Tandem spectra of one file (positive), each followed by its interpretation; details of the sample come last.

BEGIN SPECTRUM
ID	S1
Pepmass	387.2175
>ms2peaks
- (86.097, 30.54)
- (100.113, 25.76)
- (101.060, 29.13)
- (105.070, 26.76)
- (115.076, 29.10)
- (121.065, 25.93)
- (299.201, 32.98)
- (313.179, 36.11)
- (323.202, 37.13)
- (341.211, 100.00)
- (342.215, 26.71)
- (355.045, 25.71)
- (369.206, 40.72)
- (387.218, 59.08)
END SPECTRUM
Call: Mass differences fit CH2O2 + H2O to 323.202. Fragments with one fitting formula: 115.076 C6H11O2+, 105.070 C8H9+, 101.060 C5H9O2+, 100.113 C6H14N+, 86.097 C5H12N+. Often a marker: 86.097 (leucine or isoleucine immonium); isomers are possible. RT 383 s.

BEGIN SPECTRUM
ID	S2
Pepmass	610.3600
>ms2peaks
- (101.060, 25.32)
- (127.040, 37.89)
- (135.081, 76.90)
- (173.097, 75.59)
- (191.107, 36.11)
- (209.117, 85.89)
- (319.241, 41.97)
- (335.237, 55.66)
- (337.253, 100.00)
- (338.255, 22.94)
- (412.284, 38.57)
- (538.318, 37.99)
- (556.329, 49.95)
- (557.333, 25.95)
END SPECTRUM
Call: Formula candidates: C32H52NO10+ 0.21. Mass differences fit 3 H2O to 556.329. Fragments with one fitting formula: 127.040 C6H7O3+, 101.060 C5H9O2+. RT 376 s.

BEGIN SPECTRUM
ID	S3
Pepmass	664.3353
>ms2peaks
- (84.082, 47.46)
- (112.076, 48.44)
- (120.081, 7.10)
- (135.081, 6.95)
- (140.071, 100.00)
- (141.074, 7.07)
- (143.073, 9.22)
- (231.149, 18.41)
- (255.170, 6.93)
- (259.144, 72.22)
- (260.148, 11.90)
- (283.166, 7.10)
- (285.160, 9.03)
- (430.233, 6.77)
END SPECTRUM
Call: Fragments with one fitting formula: 120.081 C8H10N+, 112.076 C6H10NO+, 84.082 C5H10N+. Often a marker: 84.082 (lysine or pipecolate immonium); isomers are possible. RT 376 s.

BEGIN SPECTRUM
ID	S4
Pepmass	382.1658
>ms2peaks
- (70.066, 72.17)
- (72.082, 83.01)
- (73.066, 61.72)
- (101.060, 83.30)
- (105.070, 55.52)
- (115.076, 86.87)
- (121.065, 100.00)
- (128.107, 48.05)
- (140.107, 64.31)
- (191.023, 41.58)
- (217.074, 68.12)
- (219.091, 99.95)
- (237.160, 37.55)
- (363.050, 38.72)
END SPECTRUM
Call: Tentative composition C22H24NO5+. May be an in-source fragment. RT 375 s.
Peak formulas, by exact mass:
m/z 70.066 C4H8N+
m/z 72.082 C4H10N+
m/z 73.066 C4H9O+
m/z 101.060 C5H9O2+
m/z 105.070 C8H9+
m/z 115.076 C6H11O2+
m/z 128.107 C7H14NO+
m/z 140.107 C8H14NO+
m/z 217.074 C12H11NO3+•
m/z 219.091 C12H13NO3+•

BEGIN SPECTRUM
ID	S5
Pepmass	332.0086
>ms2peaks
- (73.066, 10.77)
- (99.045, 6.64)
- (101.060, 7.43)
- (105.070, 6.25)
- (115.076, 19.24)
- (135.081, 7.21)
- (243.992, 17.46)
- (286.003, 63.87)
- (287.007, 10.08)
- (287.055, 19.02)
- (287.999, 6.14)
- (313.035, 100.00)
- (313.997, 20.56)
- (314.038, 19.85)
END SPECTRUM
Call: Fragments with one fitting formula: 115.076 C6H11O2+, 105.070 C8H9+, 101.060 C5H9O2+, 99.045 C5H7O2+, 73.066 C4H9O+. RT 375 s.

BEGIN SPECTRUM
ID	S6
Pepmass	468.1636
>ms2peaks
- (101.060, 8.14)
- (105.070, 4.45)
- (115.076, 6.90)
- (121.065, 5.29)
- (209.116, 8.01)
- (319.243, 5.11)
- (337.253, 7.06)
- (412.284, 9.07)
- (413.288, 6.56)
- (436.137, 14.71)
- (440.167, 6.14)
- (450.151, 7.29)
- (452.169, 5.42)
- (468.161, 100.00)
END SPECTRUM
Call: Fragments with one fitting formula: 115.076 C6H11O2+, 105.070 C8H9+, 101.060 C5H9O2+. RT 372 s.

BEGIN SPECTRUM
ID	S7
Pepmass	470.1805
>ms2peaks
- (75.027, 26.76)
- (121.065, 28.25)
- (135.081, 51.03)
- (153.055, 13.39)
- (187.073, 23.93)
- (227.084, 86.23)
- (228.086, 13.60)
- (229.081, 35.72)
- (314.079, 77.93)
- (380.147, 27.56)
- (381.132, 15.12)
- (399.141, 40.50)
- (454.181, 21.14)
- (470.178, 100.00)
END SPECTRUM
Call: Not annotated. RT 384 s.

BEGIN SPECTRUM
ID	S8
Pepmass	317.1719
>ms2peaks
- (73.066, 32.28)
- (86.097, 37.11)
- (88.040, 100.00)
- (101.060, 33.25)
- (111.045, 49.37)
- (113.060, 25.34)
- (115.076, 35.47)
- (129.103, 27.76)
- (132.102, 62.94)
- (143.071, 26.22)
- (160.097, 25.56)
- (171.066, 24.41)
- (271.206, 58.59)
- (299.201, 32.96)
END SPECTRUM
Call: Fragments with one fitting formula: 132.102 C6H14NO2+, 129.103 C6H13N2O+, 115.076 C6H11O2+, 113.060 C6H9O2+, 111.045 C6H7O2+, 101.060 C5H9O2+, 88.040 C3H6NO2+, 86.097 C5H12N+, 73.066 C4H9O+. Often a marker: 86.097 (leucine or isoleucine immonium); isomers are possible. RT 380 s.

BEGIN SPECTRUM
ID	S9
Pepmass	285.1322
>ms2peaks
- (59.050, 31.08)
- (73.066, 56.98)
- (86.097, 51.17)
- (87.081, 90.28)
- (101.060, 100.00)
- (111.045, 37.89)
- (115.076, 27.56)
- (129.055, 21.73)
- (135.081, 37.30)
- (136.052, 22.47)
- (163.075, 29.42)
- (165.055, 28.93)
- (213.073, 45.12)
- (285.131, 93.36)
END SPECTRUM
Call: Fragments with one fitting formula: 129.055 C6H9O3+, 115.076 C6H11O2+, 111.045 C6H7O2+, 101.060 C5H9O2+, 87.081 C5H11O+, 86.097 C5H12N+, 73.066 C4H9O+. Often a marker: 86.097 (leucine or isoleucine immonium); isomers are possible. RT 377 s.

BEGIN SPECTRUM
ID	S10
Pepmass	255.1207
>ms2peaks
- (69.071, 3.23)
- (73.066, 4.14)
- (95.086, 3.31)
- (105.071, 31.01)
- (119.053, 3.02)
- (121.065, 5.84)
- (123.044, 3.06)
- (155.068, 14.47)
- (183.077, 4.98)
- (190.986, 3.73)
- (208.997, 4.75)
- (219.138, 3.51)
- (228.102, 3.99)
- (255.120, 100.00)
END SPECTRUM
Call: Fragments with one fitting formula: 105.071 C8H9+, 95.086 C7H11+, 73.066 C4H9O+, 69.071 C5H9+. RT 372 s.

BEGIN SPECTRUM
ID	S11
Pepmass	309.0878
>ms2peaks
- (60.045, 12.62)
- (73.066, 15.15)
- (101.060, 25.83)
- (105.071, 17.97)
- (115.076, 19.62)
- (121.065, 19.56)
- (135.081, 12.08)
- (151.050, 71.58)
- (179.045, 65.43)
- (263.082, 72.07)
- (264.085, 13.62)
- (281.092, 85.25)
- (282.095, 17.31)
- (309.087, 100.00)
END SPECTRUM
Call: Tentative composition C17H13N2O4+. RT 377 s.
Peak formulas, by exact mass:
m/z 151.050 C7H7N2O2+ (loss of C10H6O2)
m/z 179.045 C8H7N2O3+ (loss of C9H6O)
m/z 263.082 C16H11N2O2+ (loss of CH2O2)
m/z 281.092 C16H13N2O3+ (loss of CO)
m/z 309.087 C17H13N2O4+ precursor

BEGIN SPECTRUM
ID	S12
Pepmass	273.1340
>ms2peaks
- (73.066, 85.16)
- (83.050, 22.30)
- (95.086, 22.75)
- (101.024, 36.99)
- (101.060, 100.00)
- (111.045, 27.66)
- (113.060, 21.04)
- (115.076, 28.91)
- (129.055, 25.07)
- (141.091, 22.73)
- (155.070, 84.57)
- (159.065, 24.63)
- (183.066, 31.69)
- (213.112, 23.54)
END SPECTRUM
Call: Mass differences fit C5H8O4 to 141.091. Fragments with one fitting formula: 129.055 C6H9O3+, 115.076 C6H11O2+, 111.045 C6H7O2+, 101.060 C5H9O2+, 101.024 C4H5O3+, 95.086 C7H11+, 83.050 C5H7O+, 73.066 C4H9O+. RT 380 s.

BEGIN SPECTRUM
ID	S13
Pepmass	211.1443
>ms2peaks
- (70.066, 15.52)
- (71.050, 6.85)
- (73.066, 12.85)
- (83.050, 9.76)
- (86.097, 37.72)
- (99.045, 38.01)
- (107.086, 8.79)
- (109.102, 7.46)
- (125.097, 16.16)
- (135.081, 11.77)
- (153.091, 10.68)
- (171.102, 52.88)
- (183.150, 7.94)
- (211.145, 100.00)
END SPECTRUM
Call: Composition C11H19N2O2+; not identified further. A better scan would help confirm this. RT 376 s.
Peak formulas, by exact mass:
m/z 70.066 C4H8N+ (loss of C7H11NO2)
m/z 71.050 C4H7O+ (loss of C7H12N2O)
m/z 73.066 C4H9O+ (loss of C7H10N2O)
m/z 83.050 C5H7O+ (loss of C6H12N2O)
m/z 86.097 C5H12N+ (loss of C6H7NO2)
m/z 99.045 C5H7O2+ (loss of C6H12N2)
m/z 107.086 C8H11+ (loss of C3H8N2O2)
m/z 109.102 C8H13+ (loss of C3H6N2O2)
m/z 125.097 C8H13O+ (loss of C3H6N2O)
m/z 153.091 C9H13O2+ (loss of C2H6N2)
m/z 183.150 C10H19N2O+ (loss of CO)
m/z 211.145 C11H19N2O2+ precursor

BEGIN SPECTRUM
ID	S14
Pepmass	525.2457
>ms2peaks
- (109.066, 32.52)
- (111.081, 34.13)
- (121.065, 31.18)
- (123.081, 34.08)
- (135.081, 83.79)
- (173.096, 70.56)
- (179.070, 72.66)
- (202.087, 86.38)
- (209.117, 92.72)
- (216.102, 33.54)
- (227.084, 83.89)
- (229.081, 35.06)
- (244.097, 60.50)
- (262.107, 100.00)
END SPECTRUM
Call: Fragments with one fitting formula: 123.081 C8H11O+, 111.081 C7H11O+, 109.066 C7H9O+. RT 383 s.

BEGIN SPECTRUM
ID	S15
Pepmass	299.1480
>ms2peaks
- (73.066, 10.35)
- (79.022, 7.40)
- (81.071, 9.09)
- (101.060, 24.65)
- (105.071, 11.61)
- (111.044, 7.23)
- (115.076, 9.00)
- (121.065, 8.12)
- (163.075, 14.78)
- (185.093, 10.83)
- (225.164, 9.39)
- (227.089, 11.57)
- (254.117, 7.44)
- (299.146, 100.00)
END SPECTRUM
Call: Fragments with one fitting formula: 115.076 C6H11O2+, 111.044 C6H7O2+, 105.071 C8H9+, 101.060 C5H9O2+, 81.071 C6H9+, 73.066 C4H9O+. RT 381 s.

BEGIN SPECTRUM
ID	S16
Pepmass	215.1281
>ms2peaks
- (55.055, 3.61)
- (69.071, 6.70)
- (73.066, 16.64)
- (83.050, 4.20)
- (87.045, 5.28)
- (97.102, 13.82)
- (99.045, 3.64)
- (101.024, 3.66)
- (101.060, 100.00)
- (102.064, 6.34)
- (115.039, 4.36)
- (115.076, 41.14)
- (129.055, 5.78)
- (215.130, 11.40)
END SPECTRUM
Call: Tentative composition C11H19O4+. RT 374 s.
Peak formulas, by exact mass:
m/z 69.071 C5H9+ (loss of C6H10O4)
m/z 73.066 C4H9O+ (loss of C7H10O3)
m/z 83.050 C5H7O+ (loss of C6H12O3)
m/z 87.045 C4H7O2+ (loss of C7H12O2)
m/z 97.102 C7H13+ (loss of C4H6O4)
m/z 101.060 C5H9O2+ (loss of C6H10O2)
m/z 115.039 C5H7O3+ (loss of C6H12O)
m/z 115.076 C6H11O2+ (loss of C5H8O2)
m/z 129.055 C6H9O3+ (loss of C5H10O)
m/z 215.130 C11H19O4+ precursor

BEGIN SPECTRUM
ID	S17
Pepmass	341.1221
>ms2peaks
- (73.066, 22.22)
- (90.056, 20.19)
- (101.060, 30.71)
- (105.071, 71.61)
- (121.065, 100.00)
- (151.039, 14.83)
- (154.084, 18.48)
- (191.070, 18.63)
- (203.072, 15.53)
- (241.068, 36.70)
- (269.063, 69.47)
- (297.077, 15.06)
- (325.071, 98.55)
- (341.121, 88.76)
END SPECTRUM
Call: Fragments with one fitting formula: 105.071 C8H9+, 101.060 C5H9O2+, 90.056 C3H8NO2+, 73.066 C4H9O+. RT 379 s.

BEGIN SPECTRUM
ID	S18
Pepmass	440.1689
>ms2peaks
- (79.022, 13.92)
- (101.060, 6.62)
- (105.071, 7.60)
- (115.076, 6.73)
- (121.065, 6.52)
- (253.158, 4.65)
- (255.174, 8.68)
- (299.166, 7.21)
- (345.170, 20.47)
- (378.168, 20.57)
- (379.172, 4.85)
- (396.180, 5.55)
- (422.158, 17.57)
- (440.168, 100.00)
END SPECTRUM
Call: Mass differences fit CO2 to 396.180. Fragments with one fitting formula: 115.076 C6H11O2+, 105.071 C8H9+, 101.060 C5H9O2+. RT 372 s.

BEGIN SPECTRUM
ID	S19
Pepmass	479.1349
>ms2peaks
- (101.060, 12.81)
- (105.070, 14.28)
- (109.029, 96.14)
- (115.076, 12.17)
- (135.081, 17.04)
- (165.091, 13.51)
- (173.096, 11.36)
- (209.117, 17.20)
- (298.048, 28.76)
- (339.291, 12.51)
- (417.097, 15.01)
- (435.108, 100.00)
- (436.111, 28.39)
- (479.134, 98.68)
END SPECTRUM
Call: Formula candidates: C26H23O9+ 0.20. Fragments with one fitting formula: 115.076 C6H11O2+, 109.029 C6H5O2+, 105.070 C8H9+, 101.060 C5H9O2+. RT 374 s.

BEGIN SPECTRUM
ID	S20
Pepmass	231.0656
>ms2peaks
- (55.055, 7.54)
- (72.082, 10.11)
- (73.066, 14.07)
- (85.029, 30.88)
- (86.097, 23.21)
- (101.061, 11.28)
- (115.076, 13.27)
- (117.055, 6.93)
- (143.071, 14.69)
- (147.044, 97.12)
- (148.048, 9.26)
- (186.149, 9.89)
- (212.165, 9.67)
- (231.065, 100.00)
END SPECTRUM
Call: Fragments with one fitting formula: 101.061 C5H9O2+, 86.097 C5H12N+, 85.029 C4H5O2+, 73.066 C4H9O+, 72.082 C4H10N+. Often a marker: 86.097 (leucine or isoleucine immonium); isomers are possible. RT 373 s.

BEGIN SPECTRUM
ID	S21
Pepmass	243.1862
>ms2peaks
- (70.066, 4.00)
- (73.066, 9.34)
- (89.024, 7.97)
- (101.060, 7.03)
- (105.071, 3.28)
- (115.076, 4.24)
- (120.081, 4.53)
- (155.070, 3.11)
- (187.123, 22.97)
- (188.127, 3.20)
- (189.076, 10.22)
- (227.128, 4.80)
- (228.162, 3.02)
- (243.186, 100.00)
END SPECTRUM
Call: Mass differences fit C4H8 to 187.123. Fragments with one fitting formula: 120.081 C8H10N+, 105.071 C8H9+, 70.066 C4H8N+. Often a marker: 120.081 (phenylalanine immonium), 70.066 (proline immonium); isomers are possible. RT 377 s.

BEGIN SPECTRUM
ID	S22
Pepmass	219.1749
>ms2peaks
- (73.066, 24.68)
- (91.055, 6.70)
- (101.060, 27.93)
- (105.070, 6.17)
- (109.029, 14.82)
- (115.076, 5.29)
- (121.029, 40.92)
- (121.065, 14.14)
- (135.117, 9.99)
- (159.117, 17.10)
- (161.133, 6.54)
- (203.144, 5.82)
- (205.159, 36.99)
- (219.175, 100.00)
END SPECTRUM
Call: Fragments with one fitting formula: 161.133 C12H17+, 159.117 C12H15+, 135.117 C10H15+, 105.070 C8H9+, 91.055 C7H7+, 73.066 C4H9O+. Often a marker: 91.055 (benzyl or tropylium); isomers are possible. RT 377 s.

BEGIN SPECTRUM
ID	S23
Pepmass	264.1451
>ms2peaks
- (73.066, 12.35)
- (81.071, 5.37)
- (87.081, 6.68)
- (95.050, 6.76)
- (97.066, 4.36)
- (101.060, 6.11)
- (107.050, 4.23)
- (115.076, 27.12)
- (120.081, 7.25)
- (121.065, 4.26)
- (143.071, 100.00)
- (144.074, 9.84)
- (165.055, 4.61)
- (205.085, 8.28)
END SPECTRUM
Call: C11H22NO6+; most likely C11H18O6 as [M+NH4]+. No structure assigned. RT 381 s.
Peak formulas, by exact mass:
m/z 73.066 C4H9O+ (loss of C7H13NO5)
m/z 81.071 C6H9+ (loss of C5H13NO6)
m/z 87.081 C5H11O+ (loss of C6H11NO5)
m/z 95.050 C6H7O+ (loss of C5H15NO5)
m/z 97.066 C6H9O+ (loss of C5H13NO5)
m/z 101.060 C5H9O2+ (loss of C6H13NO4)
m/z 107.050 C7H7O+ (loss of C4H15NO5)
m/z 115.076 C6H11O2+ (loss of C5H11NO4)
m/z 143.071 C7H11O3+ (loss of C4H11NO3)
m/z 165.055 C9H9O3+ (loss of C2H13NO3)

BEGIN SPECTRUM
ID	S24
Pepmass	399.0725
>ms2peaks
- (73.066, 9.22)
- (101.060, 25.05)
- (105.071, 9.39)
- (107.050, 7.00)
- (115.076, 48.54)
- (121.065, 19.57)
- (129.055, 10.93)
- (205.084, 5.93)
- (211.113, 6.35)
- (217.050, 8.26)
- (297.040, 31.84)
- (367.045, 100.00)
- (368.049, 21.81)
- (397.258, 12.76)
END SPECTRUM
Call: Formula candidates: C20H15O9+ 0.28; C18H15ClF3N2O3+ 0.24. Fragments with one fitting formula: 129.055 C6H9O3+, 115.076 C6H11O2+, 107.050 C7H7O+, 105.071 C8H9+, 101.060 C5H9O2+, 73.066 C4H9O+. RT 382 s.

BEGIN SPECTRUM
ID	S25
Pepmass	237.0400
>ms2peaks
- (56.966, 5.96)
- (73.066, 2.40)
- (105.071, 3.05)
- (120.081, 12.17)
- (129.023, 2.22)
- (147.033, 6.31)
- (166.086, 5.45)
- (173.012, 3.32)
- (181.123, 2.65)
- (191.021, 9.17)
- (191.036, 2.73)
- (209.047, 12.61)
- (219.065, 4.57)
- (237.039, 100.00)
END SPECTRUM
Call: Mass differences fit CO to 209.047, CH2O2 to 191.036. RT 374 s.

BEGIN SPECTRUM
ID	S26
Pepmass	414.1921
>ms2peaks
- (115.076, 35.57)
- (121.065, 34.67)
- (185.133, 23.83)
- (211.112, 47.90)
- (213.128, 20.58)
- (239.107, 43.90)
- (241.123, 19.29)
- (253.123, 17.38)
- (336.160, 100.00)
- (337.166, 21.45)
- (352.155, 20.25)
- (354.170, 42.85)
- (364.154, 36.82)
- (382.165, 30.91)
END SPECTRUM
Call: C23H28NO6+; most likely C23H27NO6 as [M+H]+. No structure assigned. RT 376 s.
Peak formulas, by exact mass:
m/z 115.076 C6H11O2+
m/z 185.133 C14H17+
m/z 211.112 C15H15O+
m/z 213.128 C15H17O+
m/z 239.107 C16H15O2+ (loss of C7H13NO4)
m/z 241.123 C16H17O2+ (loss of C7H11NO4)
m/z 253.123 C17H17O2+ (loss of C6H11NO4)
m/z 336.160 C21H22NO3+ (loss of C2H6O3)
m/z 337.166 C18H25O6+ (loss of C5H3N)
m/z 352.155 C21H22NO4+ (loss of C2H6O2)
m/z 354.170 C21H24NO4+ (loss of C2H4O2)
m/z 364.154 C22H22NO4+ (loss of CH6O2)
m/z 382.165 C22H24NO5+ (loss of CH4O)

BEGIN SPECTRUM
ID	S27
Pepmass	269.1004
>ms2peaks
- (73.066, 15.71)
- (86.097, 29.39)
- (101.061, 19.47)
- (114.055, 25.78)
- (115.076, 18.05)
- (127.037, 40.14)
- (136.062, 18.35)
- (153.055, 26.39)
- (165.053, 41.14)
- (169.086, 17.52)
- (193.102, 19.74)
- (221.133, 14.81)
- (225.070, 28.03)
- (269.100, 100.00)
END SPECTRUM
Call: Fragments with one fitting formula: 115.076 C6H11O2+, 114.055 C5H8NO2+, 101.061 C5H9O2+, 86.097 C5H12N+, 73.066 C4H9O+. Often a marker: 86.097 (leucine or isoleucine immonium); isomers are possible. RT 380 s.

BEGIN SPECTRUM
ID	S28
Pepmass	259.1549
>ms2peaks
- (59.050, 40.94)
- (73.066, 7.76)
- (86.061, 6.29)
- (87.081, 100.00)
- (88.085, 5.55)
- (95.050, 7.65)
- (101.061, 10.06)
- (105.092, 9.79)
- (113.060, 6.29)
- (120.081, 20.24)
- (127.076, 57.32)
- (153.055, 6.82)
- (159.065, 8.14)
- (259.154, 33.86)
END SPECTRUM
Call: Fragments with one fitting formula: 127.076 C7H11O2+, 120.081 C8H10N+, 113.060 C6H9O2+, 105.092 C5H13O2+, 101.061 C5H9O2+, 95.050 C6H7O+, 87.081 C5H11O+, 86.061 C4H8NO+, 73.066 C4H9O+. Often a marker: 120.081 (phenylalanine immonium); isomers are possible. RT 380 s.

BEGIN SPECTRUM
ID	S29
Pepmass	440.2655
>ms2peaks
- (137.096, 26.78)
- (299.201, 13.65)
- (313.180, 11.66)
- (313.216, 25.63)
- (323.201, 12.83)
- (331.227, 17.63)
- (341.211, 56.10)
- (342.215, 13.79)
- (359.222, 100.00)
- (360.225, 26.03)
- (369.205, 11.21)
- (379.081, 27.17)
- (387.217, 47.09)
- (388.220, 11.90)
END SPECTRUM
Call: Formula candidates: C23H38NO7+ 0.21. RT 383 s.

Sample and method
Source: Fusarium fujikuroi
Instrument: Q Exactive
Study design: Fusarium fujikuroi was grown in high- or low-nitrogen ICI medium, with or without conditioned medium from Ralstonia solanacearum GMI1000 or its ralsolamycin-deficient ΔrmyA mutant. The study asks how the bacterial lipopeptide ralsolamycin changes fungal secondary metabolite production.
Medium: low-nitrogen ICI medium (6 mM NH4NO3)
Treatment: conditioned medium of R. solanacearum GMI1000 (ralsolamycin producer)
Material: culture extract
Project: Fusarium
Accession: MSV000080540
